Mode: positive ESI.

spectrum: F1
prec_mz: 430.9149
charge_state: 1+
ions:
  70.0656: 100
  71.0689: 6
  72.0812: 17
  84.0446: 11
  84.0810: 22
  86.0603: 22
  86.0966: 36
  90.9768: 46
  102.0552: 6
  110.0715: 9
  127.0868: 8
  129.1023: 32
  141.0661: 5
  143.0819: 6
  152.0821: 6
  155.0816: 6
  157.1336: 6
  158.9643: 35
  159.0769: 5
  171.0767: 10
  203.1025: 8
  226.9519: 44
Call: Reads as salt cluster ion (C6H6O12Na7+). A better scan would help confirm this. RT = 0.6 min

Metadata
Instrument: Q Exactive
Study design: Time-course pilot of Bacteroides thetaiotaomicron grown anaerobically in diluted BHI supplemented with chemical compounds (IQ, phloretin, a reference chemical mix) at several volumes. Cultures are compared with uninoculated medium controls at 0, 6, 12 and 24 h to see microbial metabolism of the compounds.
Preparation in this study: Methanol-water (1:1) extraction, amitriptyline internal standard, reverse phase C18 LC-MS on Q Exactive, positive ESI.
Treatment: IQ
Run type: medium control
Time: 0 h
Method: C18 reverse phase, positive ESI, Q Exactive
Setting: anaerobic
Extract: methanol-water (1:1)
Medium: diluted BHI
Data set: Bacteroides thetaiotaomicron
Keywords: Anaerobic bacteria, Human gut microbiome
